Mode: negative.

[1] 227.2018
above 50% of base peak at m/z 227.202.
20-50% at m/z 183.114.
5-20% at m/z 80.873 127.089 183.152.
Ion formula C14H27O2-; adduct and structure open. The spectrum may be mixed. Retention time: 4.9 min. CE 77.

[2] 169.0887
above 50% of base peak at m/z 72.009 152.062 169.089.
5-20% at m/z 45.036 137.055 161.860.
Neutral losses: NH3 to 152.062. No formula scored well. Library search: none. Retention time: 4.8 min. CE 77.

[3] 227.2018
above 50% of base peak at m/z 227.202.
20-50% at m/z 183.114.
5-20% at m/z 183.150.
Ion formula C14H27O2-; adduct and structure open. A better scan would help confirm this. The spectrum may be mixed. Retention time: 4.8 min. CE 77.

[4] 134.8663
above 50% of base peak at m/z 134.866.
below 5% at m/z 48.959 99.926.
Reads as inorganic or metal-containing ion. A better scan would help confirm this. Retention time: 4.8 min. CE 77.

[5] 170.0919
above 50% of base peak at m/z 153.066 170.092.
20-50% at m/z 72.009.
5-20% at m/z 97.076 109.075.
Neutral losses: NH3 to 153.066. No formula scored well. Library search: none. Retention time: 4.8 min. CE 77.

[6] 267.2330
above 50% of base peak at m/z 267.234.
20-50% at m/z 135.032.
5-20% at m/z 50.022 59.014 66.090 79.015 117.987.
Ion formula C17H31O2-; adduct and structure open. A better scan would help confirm this. Retention time: 4.9 min. CE 77.

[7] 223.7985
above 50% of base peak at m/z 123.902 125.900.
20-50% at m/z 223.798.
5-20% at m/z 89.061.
Reads as inorganic or metal-containing ion. A better scan would help confirm this. Retention time: 4.8 min. CE 77.

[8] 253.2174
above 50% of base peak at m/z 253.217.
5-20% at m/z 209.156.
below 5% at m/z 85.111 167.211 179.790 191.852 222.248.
A weak lead: FA 16:1, C16H30O2, [M-H]-. Retention time: 4.8 min. CE 77.

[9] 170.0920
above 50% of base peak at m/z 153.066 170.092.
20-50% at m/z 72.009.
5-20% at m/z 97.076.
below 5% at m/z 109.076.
Neutral losses: NH3 to 153.066. No formula scored well. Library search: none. Retention time: 4.8 min. CE 77.

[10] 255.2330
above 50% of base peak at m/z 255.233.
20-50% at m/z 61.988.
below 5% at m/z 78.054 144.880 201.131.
Ion formula C16H31O2-; adduct and structure open. Retention time: 4.8 min. CE 77.

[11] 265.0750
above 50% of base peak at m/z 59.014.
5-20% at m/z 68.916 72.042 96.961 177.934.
Tentative composition C10H17O6S-. Retention time: 4.7 min. CE 77.
Annotated peaks: 96.961 = HO4S- loss of C10H16O2 | 59.014 = C2H3O2-

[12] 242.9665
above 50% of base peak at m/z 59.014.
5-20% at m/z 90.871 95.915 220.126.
Tentative composition C9H8BrO3-. Retention time: 4.8 min. CE 77.
Candidates for C9H9BrO3 [M-H]-, with the chance of each: (3-bromo-4-hydroxyphenyl)methyl acetate, CC(=O)OCc1ccc(O)c(Br)c1 0.14 | something else 0.86
Annotated peaks: 59.014 = C2H3O2- loss of C7H5BrO

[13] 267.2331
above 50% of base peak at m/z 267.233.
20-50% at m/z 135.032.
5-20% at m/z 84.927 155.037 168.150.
Ion formula C17H31O2-; adduct and structure open. Retention time: 4.8 min. CE 77.

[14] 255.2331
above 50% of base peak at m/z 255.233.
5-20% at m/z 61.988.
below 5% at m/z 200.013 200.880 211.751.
Ion formula C16H31O2-; adduct and structure open. Retention time: 4.8 min. CE 77.

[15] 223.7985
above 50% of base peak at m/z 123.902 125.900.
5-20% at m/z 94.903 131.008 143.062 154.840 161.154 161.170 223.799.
Reads as inorganic or metal-containing ion. Retention time: 4.8 min. CE 77.

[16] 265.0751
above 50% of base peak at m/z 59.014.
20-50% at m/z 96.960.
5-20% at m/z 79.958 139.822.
Ion formula C10H17O6S-; adduct and structure open. A better scan would help confirm this. Retention time: 4.8 min. CE 77.
Annotated peaks: 96.960 = HO4S- loss of C10H16O2 | 59.014 = C2H3O2-

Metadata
Species: Escherichia coli
Mass spectrometer: Thermo Orbitrap Exploris 240
Time: 0 h
Material: bacterial cell pellet
Strain: clinical isolate
Dose: 4x MIC
Study: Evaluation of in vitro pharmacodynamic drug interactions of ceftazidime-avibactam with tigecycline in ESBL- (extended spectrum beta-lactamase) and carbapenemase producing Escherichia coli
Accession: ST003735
